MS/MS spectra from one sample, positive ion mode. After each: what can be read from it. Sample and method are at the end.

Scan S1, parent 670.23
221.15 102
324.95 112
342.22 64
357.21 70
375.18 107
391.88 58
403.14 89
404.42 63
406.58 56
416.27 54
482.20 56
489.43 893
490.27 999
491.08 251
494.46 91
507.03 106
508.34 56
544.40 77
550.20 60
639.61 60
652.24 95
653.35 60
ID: The ion is C30H40NO16+. Another ion of the same compound would help confirm this. It comes off at 36.7 min. Collision energy 35.

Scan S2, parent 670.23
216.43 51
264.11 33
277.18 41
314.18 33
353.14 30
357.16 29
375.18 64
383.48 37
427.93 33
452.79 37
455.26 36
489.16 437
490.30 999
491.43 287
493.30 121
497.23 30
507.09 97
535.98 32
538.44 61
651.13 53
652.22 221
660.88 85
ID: The ion is C30H40NO16+. Another ion of the same compound would help confirm this. It comes off at 36.7 min. Collision energy 35.

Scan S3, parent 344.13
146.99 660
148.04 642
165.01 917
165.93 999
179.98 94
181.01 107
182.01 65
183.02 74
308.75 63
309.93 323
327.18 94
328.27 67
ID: The ion is C15H22NO8+. A better scan would help confirm this. It comes off at 36.7 min. Collision energy 35.

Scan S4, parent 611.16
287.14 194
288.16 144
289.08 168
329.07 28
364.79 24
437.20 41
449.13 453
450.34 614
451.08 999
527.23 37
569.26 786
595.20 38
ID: Ion formula probably C27H31O16+. A better scan would help confirm this. It comes off at 36.7 min. Collision energy 35.

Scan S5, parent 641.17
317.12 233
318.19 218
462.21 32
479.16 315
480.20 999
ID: Ion formula probably C28H33O17+. A better scan would help confirm this. It comes off at 36.8 min. Collision energy 35.

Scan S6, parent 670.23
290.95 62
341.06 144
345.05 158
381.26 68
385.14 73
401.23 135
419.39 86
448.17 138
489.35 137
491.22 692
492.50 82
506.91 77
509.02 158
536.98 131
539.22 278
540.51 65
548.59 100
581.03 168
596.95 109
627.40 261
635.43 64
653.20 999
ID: The ion is C30H40NO16+. Another ion of the same compound would help confirm this. It comes off at 36.8 min. Collision energy 35.

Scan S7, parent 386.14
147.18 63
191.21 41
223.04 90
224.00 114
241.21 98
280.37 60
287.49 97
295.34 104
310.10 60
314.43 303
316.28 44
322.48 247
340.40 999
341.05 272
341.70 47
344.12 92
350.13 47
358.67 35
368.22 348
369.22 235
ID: Ion formula probably C17H24NO9+. This spectrum alone may not be enough to confirm it. It comes off at 36.8 min. Collision energy 35.

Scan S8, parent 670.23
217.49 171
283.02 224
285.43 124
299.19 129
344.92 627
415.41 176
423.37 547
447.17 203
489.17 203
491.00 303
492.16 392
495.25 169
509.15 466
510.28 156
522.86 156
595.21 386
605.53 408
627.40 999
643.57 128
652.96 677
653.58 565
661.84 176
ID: The ion is C30H40NO16+. Another ion of the same compound would help confirm this. It comes off at 36.8 min. Collision energy 35.

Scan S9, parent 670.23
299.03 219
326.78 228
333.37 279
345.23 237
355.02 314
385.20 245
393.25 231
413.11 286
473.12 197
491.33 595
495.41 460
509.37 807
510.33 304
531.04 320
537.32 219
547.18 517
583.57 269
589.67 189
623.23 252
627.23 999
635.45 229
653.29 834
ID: The ion is C30H40NO16+. Another ion of the same compound would help confirm this. It comes off at 36.9 min. Collision energy 35.

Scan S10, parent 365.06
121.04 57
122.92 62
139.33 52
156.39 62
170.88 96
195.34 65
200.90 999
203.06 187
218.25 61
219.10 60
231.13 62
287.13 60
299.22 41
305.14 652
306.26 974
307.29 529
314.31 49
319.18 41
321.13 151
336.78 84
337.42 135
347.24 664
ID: The ion is C15H18KO8+. Another ion of the same compound would help confirm this. It comes off at 36.9 min. Collision energy 35.

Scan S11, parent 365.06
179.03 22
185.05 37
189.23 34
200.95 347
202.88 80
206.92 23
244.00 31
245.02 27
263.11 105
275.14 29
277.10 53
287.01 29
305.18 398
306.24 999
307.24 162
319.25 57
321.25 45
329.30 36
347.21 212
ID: The ion is C15H18KO8+. Another ion of the same compound would help confirm this. It comes off at 37.0 min. Collision energy 35.

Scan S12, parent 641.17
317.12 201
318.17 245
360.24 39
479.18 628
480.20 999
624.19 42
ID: The ion is C28H33O17+. A better scan would help confirm this. It comes off at 37.0 min. Collision energy 35.

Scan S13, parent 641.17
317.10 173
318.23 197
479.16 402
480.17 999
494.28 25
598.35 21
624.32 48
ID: The ion is C28H33O17+. A better scan would help confirm this. It comes off at 37.0 min. Collision energy 35.

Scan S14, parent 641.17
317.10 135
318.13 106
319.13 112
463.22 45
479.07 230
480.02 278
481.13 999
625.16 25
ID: The ion is C28H33O17+. A better scan would help confirm this. It comes off at 37.1 min. Collision energy 35.

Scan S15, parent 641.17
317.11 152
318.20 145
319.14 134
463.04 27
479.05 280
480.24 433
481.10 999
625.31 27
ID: The ion is C28H33O17+. A better scan would help confirm this. It comes off at 37.1 min. Collision energy 35.

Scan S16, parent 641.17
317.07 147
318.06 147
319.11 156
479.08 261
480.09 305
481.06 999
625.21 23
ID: The ion is C28H33O17+. A better scan would help confirm this. It comes off at 37.2 min. Collision energy 35.

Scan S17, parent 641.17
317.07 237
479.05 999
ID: The ion is C28H33O17+. A better scan would help confirm this. It comes off at 37.2 min. Collision energy 35.

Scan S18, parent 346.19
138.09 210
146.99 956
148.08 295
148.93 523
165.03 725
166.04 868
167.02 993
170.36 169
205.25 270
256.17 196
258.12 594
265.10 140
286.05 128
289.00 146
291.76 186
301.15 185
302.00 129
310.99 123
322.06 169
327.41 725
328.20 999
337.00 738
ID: Ion formula probably C16H28NO7+. This spectrum alone may not be enough to confirm it. It comes off at 37.2 min. Collision energy 35.

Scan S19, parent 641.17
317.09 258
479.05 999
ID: [M+H]+ of C28H32O17: Isorhamnetin-3,7-di-O-glucoside, COc1cc(-c2oc3cc(OC4OC(CO)C(O)C(O)C4O)cc(O)c3c(=O)c2OC2OC(CO)C(O)C(O)C2O)ccc1O, or an isomer much like it. Class: Flavonoids. A better scan would help confirm this. It comes off at 37.3 min. Collision energy 35.

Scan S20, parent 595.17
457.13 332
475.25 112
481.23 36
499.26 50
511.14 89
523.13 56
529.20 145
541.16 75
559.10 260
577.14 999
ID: Ion formula probably C27H31O15+. A better scan would help confirm this. It comes off at 37.3 min. Collision energy 35.

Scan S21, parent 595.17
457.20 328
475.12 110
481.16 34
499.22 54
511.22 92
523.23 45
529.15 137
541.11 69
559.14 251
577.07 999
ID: Ion formula probably C27H31O15+. A better scan would help confirm this. It comes off at 37.3 min. Collision energy 35.

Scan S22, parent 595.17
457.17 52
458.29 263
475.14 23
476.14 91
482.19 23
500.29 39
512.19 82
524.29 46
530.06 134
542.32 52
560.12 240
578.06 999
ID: The ion is C27H31O15+. A better scan would help confirm this. It comes off at 37.3 min. Collision energy 35.

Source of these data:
Listed for the study as a whole: Petroselinum crispum, blank sample
Acquired on: LTQ-FT (Thermo Fisher Scientific)
Run details: organism: Petroselinum crispum; tissue: shoot; cultivar: Paramount; treatment: greenhouse grown, 15N labeled
Dataset: LC-MS analysis of parsley
